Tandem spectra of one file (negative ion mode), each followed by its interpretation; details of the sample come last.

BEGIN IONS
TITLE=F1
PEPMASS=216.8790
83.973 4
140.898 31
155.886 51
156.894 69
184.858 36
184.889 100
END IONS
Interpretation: Likely inorganic or metal-containing ion. (p = 0.80). Elutes at 2220 s. CE 21.5.

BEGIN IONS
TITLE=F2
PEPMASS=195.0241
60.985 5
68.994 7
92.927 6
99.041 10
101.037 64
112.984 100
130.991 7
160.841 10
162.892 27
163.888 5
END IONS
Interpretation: Likely inorganic or metal-containing ion. (p = 0.80) The spectrum may be mixed. Elutes at 2220 s. CE 21.5.

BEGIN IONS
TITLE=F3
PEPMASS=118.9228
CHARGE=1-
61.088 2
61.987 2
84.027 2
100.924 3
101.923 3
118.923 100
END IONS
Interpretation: Likely inorganic or metal-containing ion. (p = 0.65) The spectrum may be mixed. Elutes at 2220 s. CE 21.5.

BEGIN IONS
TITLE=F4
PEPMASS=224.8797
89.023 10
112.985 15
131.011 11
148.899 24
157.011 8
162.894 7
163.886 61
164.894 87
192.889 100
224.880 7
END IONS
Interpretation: Likely inorganic or metal-containing ion. (p = 0.80). Elutes at 2221 s. CE 21.5.

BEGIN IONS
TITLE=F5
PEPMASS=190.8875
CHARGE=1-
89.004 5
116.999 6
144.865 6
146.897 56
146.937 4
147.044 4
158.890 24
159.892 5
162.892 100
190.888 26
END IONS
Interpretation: Likely inorganic or metal-containing ion. (p = 0.80). Elutes at 2222 s. CE 21.5.

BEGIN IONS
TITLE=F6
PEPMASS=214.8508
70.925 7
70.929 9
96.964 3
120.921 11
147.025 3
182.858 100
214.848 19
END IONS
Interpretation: Likely inorganic or metal-containing ion. A better scan would help confirm this. (p = 0.78) The spectrum may be mixed. Elutes at 2222 s. CE 21.5.

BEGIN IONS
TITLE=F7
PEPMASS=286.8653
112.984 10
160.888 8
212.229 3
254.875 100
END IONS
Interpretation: Likely inorganic or metal-containing ion. A better scan would help confirm this. (p = 0.78). Elutes at 2222 s. CE 21.5.

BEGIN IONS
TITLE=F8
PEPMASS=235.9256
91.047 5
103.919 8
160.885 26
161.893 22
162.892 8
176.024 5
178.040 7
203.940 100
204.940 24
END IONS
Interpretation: Likely inorganic or metal-containing ion. (p = 0.80) The spectrum may be mixed. Elutes at 2221 s. CE 21.5.

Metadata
Organism: Solanum lycopersicum
MS platform: Thermo Q Exactive Plus Orbitrap
Method: C30 reversed phase, negative mode
Material: roots
Extract: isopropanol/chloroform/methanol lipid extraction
Strain: Moneymaker
Treatment: hypoxia (48 h waterlogging)
Run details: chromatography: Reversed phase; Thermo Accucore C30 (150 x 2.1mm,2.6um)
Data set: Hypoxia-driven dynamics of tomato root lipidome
